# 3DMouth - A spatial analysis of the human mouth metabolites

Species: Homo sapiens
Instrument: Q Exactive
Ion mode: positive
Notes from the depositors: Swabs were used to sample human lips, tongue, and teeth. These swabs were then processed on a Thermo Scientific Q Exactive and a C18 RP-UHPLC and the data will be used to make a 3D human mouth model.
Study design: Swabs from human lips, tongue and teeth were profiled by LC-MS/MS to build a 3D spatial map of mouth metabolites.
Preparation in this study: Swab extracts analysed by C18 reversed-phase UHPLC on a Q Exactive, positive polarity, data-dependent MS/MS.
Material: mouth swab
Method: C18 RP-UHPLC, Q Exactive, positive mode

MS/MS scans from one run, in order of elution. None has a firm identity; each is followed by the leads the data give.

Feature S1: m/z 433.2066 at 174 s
155.0701 100
433.2061 29 precursor
173.0808 22
111.0443 16 C6H7O2+
217.1069 15 C10H17O5+
156.0735 11
83.0497 8 C5H7O+
389.1802 8 C18H29O9+ (loss of C2H4O)
127.0754 5 C7H11O2+
129.0547 4
ID: Tentatively 1,4,7,14,17,20-hexaoxacyclohexacosane-8,13,21,26-tetrone, O=C1CCCCC(=O)OCCOCCOC(=O)CCCCC(=O)OCCOCCO1 (C20H32O10, [M+H]+). Class: Carboxylic acids and derivatives.
Chance of each structure for C20H32O10 [M+H]+: 1,4,7,14,17,20-hexaoxacyclohexacosane-8,13,21,26-tetrone, O=C1CCCCC(=O)OCCOCCOC(=O)CCCCC(=O)OCCOCCO1, p=0.67; not listed, p=0.33

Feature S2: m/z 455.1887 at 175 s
455.1884 100 precursor
103.0757 17 C5H11O2+
89.0602 8 C4H9O2+
239.0886 7 C10H16NaO5+
133.0860 5
147.1015 4 C7H15O3+
87.0446 1 C4H7O2+
240.0925 1
177.1120 1 C8H17O4+
117.0548 1 C5H9O3+
447.3548 1
205.1105 1
ID: Tentatively 1,4,7,14,17,20-hexaoxacyclohexacosane-8,13,21,26-tetrone, O=C1CCCCC(=O)OCCOCCOC(=O)CCCCC(=O)OCCOCCO1 (C20H32O10, [M+Na]+). Class: Carboxylic acids and derivatives. This ion alone may not settle the call.

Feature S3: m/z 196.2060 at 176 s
196.2060 100 precursor
114.1280 20 C7H16N+ (*N(C)C1CCCCC1)
83.0861 6 C6H11+ (*C1CCCCC1)
115.1312 2
ID: Likely N,N-Dicyclohexylmethylamine, CN(C1CCCCC1)C1CCCCC1 (C13H25N, [M+H]+). Class: Organonitrogen compounds.
Chance of each structure for C13H25N [M+H]+: N,N-Dicyclohexylmethylamine, CN(C1CCCCC1)C1CCCCC1, p=0.88; N-hept-6-enylcyclohexanamine, C=CCCCCCNC1CCCCC1, p=0.05; not listed, p=0.07

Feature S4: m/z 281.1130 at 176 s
219.0763 100 C11H11N2O3+ (loss of C2H6O2)
237.0868 41 C11H13N2O4+ (loss of C2H4O)
193.0972 30 C10H13N2O2+ (loss of C3H4O3)
107.0706 29 C4H11O3+ (loss of C9H6N2O2)
89.0602 27 C4H9O2+ (loss of C9H8N2O3)
175.0502 17 C9H7N2O2+ (loss of C4H10O3)
220.0796 15
147.0552 10 C8H7N2O+ (loss of C5H10O4)
238.0900 6
149.0710 6 C8H9N2O+ (loss of C5H8O4)
194.1005 4
193.0608 4 C9H9N2O3+ (loss of C4H8O2)
121.0762 3
ID: Ion formula probably C13H17N2O5+. A better scan would help confirm this.
Chance of each structure: Cc1ccc(NC(=O)OCCO)cc1NC(=O)OCCO as [M+H-H2O]+, p=0.24; C=COC(=O)Nc1cc(NC(=O)OCCO)ccc1C as [M+H]+ (in silico), p=0.03; not listed, p=0.73

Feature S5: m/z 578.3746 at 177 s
103.0758 100 C5H11O2+ (*CCOCCOC)
89.0602 90 C4H9O2+
133.0860 64
147.1015 37 C7H15O3+ (*CCOCCOCCOC)
177.1121 19 C8H17O4+
87.0455 11
271.0644 6
104.0804 6
561.3588 6
117.0924 6
193.0993 5
131.0712 3
ID: Likely COCCOCCOCCOCCOCCOCCOCCOCCOCCOCCOCCOCCO (C25H52O13, [M+NH4]+). Class: Organooxygen compounds.
Chance of each structure for C25H52O13 [M+NH4]+: COCCOCCOCCOCCOCCOCCOCCOCCOCCOCCOCCOCCO, p=0.70; not listed, p=0.30

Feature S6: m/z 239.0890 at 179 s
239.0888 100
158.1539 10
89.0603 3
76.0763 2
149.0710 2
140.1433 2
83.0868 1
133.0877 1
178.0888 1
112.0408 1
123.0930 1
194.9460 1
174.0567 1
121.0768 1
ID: Ion formula C10H16NaO5+; adduct and structure open. This ion alone may not settle the call.

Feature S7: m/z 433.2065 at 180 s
155.0702 100
433.2060 30 precursor
173.0808 21
111.0444 16 C6H7O2+
217.1070 15 C10H17O5+
156.0736 10
389.1804 8 C18H29O9+ (loss of C2H4O)
83.0497 7 C5H7O+
127.0755 5 C7H11O2+
129.0547 4 C6H9O3+
ID: Tentatively 1,4,7,14,17,20-hexaoxacyclohexacosane-8,13,21,26-tetrone, O=C1CCCCC(=O)OCCOCCOC(=O)CCCCC(=O)OCCOCCO1 (C20H32O10, [M+H]+). Class: Carboxylic acids and derivatives.
Chance of each structure for C20H32O10 [M+H]+: 1,4,7,14,17,20-hexaoxacyclohexacosane-8,13,21,26-tetrone, O=C1CCCCC(=O)OCCOCCOC(=O)CCCCC(=O)OCCOCCO1, p=0.67; not listed, p=0.33

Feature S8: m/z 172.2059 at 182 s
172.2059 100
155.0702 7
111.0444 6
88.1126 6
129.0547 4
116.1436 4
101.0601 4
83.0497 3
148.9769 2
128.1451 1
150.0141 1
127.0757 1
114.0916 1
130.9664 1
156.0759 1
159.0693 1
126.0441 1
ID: Ion formula probably C11H26N+. This spectrum alone may not be enough to confirm it.

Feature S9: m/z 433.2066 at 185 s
155.0701 100
433.2061 30 precursor
173.0807 21
111.0443 16 C6H7O2+
217.1069 15 C10H17O5+
156.0735 9
83.0497 7 C5H7O+
389.1801 7 C18H29O9+ (loss of C2H4O)
127.0754 5 C7H11O2+
129.0547 4 C6H9O3+
ID: Tentatively 1,4,7,14,17,20-hexaoxacyclohexacosane-8,13,21,26-tetrone, O=C1CCCCC(=O)OCCOCCOC(=O)CCCCC(=O)OCCOCCO1 (C20H32O10, [M+H]+). Class: Carboxylic acids and derivatives.
Chance of each structure for C20H32O10 [M+H]+: 1,4,7,14,17,20-hexaoxacyclohexacosane-8,13,21,26-tetrone, O=C1CCCCC(=O)OCCOCCOC(=O)CCCCC(=O)OCCOCCO1, p=0.67; not listed, p=0.33

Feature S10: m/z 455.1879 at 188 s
455.1881 100 precursor
89.0602 14 C4H9O2+
133.0860 9
219.0764 3
87.0455 3
239.0887 3 C10H16NaO5+
177.1121 3 C8H17O4+
103.0756 3 C5H11O2+
173.0811 1
155.0702 1
131.0718 1
117.0924 1
86.0979 1
113.0615 1
217.1095 1
ID: Tentatively Lactone G (AA-DEG), O=C1CCCCC(=O)OCCOCCO1 (C10H16O5, [2M+Na]+). This ion alone may not settle the call.

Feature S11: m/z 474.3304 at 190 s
103.0757 100 C5H11O2+
117.0912 73 C6H13O2+
123.0919 42
147.1015 37 C7H15O3+
89.0602 36 C4H9O2+
167.0815 28
149.0709 26
219.0763 23
133.0861 18
161.1172 16 C8H17O3+
474.3294 15 precursor
315.1450 15
193.0972 10
283.1736 9
167.1180 9
207.1126 9
104.0790 6
297.1350 5
ID: C21H48NO10+; most likely C21H44O10 as [M+NH4]+. No structure assigned. Class: Organooxygen compounds.

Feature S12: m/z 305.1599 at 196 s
155.0702 100
123.0918 63
173.0808 60
87.0446 40 C4H7O2+
149.0709 40
99.0444 31 C5H7O2+
111.0443 24 C6H7O2+ (loss of C8H18O5)
85.0653 17 C5H9O+
167.1180 17
217.1069 17 C10H17O5+ (loss of C4H8O2)
83.0496 11 C5H7O+
305.1595 11 precursor
129.0911 11 C7H13O2+ (loss of C7H12O5)
129.0563 9
89.0611 9
156.0737 9
106.0655 8
193.0970 8
ID: C14H25O7+; most likely C14H24O7 as [M+H]+. No structure assigned. A better scan would help confirm this.
Chance of each structure: 1,4,7,10,13-pentaoxacyclononadecane-14,19-dione, O=C1CCCCC(=O)OCCOCCOCCOCCO1 as [M+H]+, p=0.30; bis[2-(2-hydroxyethoxy)ethyl] hexanedioate, O=C(CCCCC(=O)OCCOCCO)OCCOCCO as [M+H-H2O]+, p=0.07; not listed, p=0.63

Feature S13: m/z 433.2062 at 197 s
155.0701 100
433.2059 30 precursor
173.0807 21
217.1069 16 C10H17O5+
111.0443 15 C6H7O2+
156.0735 11
389.1802 8 C18H29O9+ (loss of C2H4O)
83.0497 8 C5H7O+
127.0754 5 C7H11O2+
129.0547 4
ID: Tentatively 1,4,7,14,17,20-hexaoxacyclohexacosane-8,13,21,26-tetrone, O=C1CCCCC(=O)OCCOCCOC(=O)CCCCC(=O)OCCOCCO1 (C20H32O10, [M+H]+). Class: Carboxylic acids and derivatives.
Chance of each structure for C20H32O10 [M+H]+: 1,4,7,14,17,20-hexaoxacyclohexacosane-8,13,21,26-tetrone, O=C1CCCCC(=O)OCCOCCOC(=O)CCCCC(=O)OCCOCCO1, p=0.67; not listed, p=0.33

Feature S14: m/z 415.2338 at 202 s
123.0918 100 C7H11N2+
167.0814 65 C8H11N2O2+
315.1447 46 C16H19N4O3+ (loss of C6H12O)
149.0709 25 C8H9N2O+
316.1478 10
124.0953 9
168.0850 6
83.0861 6 C6H11+
108.0684 3
ID: Ion formula probably C22H31N4O4+.

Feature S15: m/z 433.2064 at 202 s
155.0701 100
433.2058 30 precursor
173.0807 21
111.0443 15 C6H7O2+
217.1068 15 C10H17O5+
156.0735 11
389.1802 8 C18H29O9+ (loss of C2H4O)
83.0497 7 C5H7O+
127.0754 4 C7H11O2+
129.0546 3
ID: Tentatively 1,4,7,14,17,20-hexaoxacyclohexacosane-8,13,21,26-tetrone, O=C1CCCCC(=O)OCCOCCOC(=O)CCCCC(=O)OCCOCCO1 (C20H32O10, [M+H]+). Class: Carboxylic acids and derivatives.
Chance of each structure for C20H32O10 [M+H]+: 1,4,7,14,17,20-hexaoxacyclohexacosane-8,13,21,26-tetrone, O=C1CCCCC(=O)OCCOCCOC(=O)CCCCC(=O)OCCOCCO1, p=0.67; not listed, p=0.33

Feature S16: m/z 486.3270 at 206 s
103.0757 100 C5H11O2+
87.0445 47 C4H7O2+
147.1015 30 C7H15O3+
129.0910 28 C7H13O2+
89.0602 25 C4H9O2+
85.0653 21 C5H9O+
133.0860 15
486.3268 12 precursor
173.1171 12 C9H17O3+
117.0912 9 C6H13O2+
104.0790 7
177.1120 4
ID: Tentatively C=CCOCCOCCOCCOCCOCCOCCOCCOCCOCCOC (C22H44O10, [M+NH4]+). Class: Organooxygen compounds.
Chance of each structure for C22H44O10 [M+NH4]+: C=CCOCCOCCOCCOCCOCCOCCOCCOCCOCCOC, p=0.61; not listed, p=0.39

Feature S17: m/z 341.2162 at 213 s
103.0757 100 C5H11O2+
89.0602 82 C4H9O2+
133.0860 43
147.1015 20 C7H15O3+ (loss of C8H18O5)
177.1121 9 C8H17O4+ (loss of C7H16O4)
149.0711 9
104.0790 6
123.0919 5
193.0999 4
90.0637 4
87.0447 4
163.0278 3
134.0910 3
ID: Tentatively COCCOCCOCCOCCOCCOCCOCCO or a related isomer (C15H32O8, [M+H]+). Class: Organooxygen compounds.
Chance of each structure for C15H32O8 [M+H]+: COCCOCCOCCOCCOCCOCCOCCO, p=0.50; not listed, p=0.50

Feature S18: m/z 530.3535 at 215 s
103.0757 100 C5H11O2+
87.0446 45 C4H7O2+
147.1015 35 C7H15O3+
129.0911 30 C7H13O2+
89.0602 26 C4H9O2+
85.0653 25 C5H9O+
133.0860 17
530.3528 17 precursor
173.1172 13 C9H17O3+
117.0912 9 C6H13O2+
104.0791 6
177.1122 5 C8H17O4+
ID: Tentatively C=CCOCCOCCOCCOCCOCCOCCOCCOCCOCCOCCOC (C24H48O11, [M+NH4]+). Class: Organooxygen compounds.
Chance of each structure for C24H48O11 [M+NH4]+: C=CCOCCOCCOCCOCCOCCOCCOCCOCCOCCOCCOC, p=0.53; C=COCCCOCCOCCOCCOCCOCCOCCOCCOCCOCCOC, p=0.03; not listed, p=0.44

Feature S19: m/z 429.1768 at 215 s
149.0710 100 C8H9N2O+
219.0763 94 C11H11N2O3+
193.0972 58 C10H13N2O2+
107.0706 33 C4H11O3+
323.1136 24 C17H15N4O3+ (loss of C4H10O3)
89.0602 24
281.1130 16 C13H17N2O5+ (loss of C8H8N2O)
220.0796 14
255.1337 11 C12H19N2O4+ (loss of C9H6N2O2)
429.1759 10 precursor
150.0747 9
103.0757 9 C5H11O2+
194.1005 8
175.0502 8 C9H7N2O2+
324.1168 6
193.0610 5 C9H9N2O3+
367.1400 5 C19H19N4O4+ (loss of C2H6O2)
147.0553 4 C8H7N2O+
ID: Ion formula probably C21H25N4O6+.
Chance of each structure for C21H24N4O6 [M+H]+: Cc1ccc(NC(=O)Nc2ccc(C)c(NC(=O)OCCOCCO)c2)cc1N=C=O (in silico), p=0.14; not listed, p=0.86

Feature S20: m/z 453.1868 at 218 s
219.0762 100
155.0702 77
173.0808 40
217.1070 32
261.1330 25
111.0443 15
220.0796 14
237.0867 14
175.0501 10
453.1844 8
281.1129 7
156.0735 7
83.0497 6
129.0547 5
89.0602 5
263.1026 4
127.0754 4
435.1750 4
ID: Tentative formulas, best first: C21H29N2O9+ (score 0.80, explains 86%). The first would be C21H28N2O9 as [M+H]+. If C21H29N2O9+: peaks explained: 281.1129 C13H17N2O5+, 263.1026 C13H15N2O4+, 261.1330 C12H21O6+, 237.0867 C11H13N2O4+, 219.0762 C11H11N2O3+, 217.1070 C10H17O5+, 175.0501 C9H7N2O2+, 129.0547 C6H9O3+, 127.0754 C7H11O2+, 111.0443 C6H7O2+, 89.0602 C4H9O2+, 83.0497 C5H7O+. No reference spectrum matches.

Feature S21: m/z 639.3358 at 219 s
639.3356 100 precursor
123.0933 2
331.1303 1 C17H24KO4+
149.0732 1 C8H14K+
ID: C28H56KO13+; most likely C28H56O13 as [M+K]+. No structure assigned. Class: Organooxygen compounds. This ion alone may not settle the call.

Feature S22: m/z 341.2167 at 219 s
103.0757 100 C5H11O2+
89.0602 87 C4H9O2+
133.0860 42
147.1015 23 C7H15O3+ (loss of C8H18O5)
177.1121 7 C8H17O4+ (loss of C7H16O4)
104.0790 7
87.0446 5 C4H7O2+
90.0635 4
134.0893 4
ID: Tentatively COCCOCCOCCOCCOCCOCCOCCO or a related isomer (C15H32O8, [M+H]+). Class: Organooxygen compounds.
Chance of each structure for C15H32O8 [M+H]+: COCCOCCOCCOCCOCCOCCOCCO, p=0.50; not listed, p=0.50

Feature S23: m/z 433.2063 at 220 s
155.0702 100
433.2064 27 precursor
173.0808 21
111.0443 16 C6H7O2+
217.1069 14 C10H17O5+
156.0736 10
83.0497 7 C5H7O+
389.1803 7 C18H29O9+ (loss of C2H4O)
127.0754 5 C7H11O2+
129.0547 4 C6H9O3+
ID: Tentatively 1,4,7,14,17,20-hexaoxacyclohexacosane-8,13,21,26-tetrone, O=C1CCCCC(=O)OCCOCCOC(=O)CCCCC(=O)OCCOCCO1 (C20H32O10, [M+H]+). Class: Carboxylic acids and derivatives.
Chance of each structure for C20H32O10 [M+H]+: 1,4,7,14,17,20-hexaoxacyclohexacosane-8,13,21,26-tetrone, O=C1CCCCC(=O)OCCOCCOC(=O)CCCCC(=O)OCCOCCO1, p=0.67; not listed, p=0.33

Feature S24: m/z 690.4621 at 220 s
103.0757 100 C5H11O2+
690.4630 85 precursor
87.0446 51 C4H7O2+
147.1015 35 C7H15O3+
89.0602 33 C4H9O2+
129.0911 32 C7H13O2+
85.0654 22 C5H9O+
133.0860 20
117.0912 15 C6H13O2+
173.1172 15 C9H17O3+
177.1121 6 C8H17O4+
104.0789 5
155.0700 5
ID: Ion formula probably C32H68NO14+.

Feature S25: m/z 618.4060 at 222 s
103.0757 100 C5H11O2+
87.0446 51 C4H7O2+
147.1016 33 C7H15O3+
129.0911 32 C7H13O2+
89.0602 30 C4H9O2+
85.0654 25 C5H9O+
133.0860 18
618.4059 18 precursor
117.0912 13 C6H13O2+
173.1173 13 C9H17O3+
104.0792 7
177.1147 5
ID: Tentatively C=CCOCCOCCOCCOCCOCCOCCOCCOCCOCCOCCOCCOCCOC (C28H56O13, [M+NH4]+). Class: Organooxygen compounds.
Chance of each structure for C28H56O13 [M+NH4]+: C=CCOCCOCCOCCOCCOCCOCCOCCOCCOCCOCCOCCOCCOC, p=0.58; COCCOCCOCCOCCOCCOCCOCCOCCOCCOCCOCCOC1CCCCO1, p=0.05; C=COCCCOCCOCCOCCOCCOCCOCCOCCOCCOCCOCCOCCOC, p=0.03; not listed, p=0.34
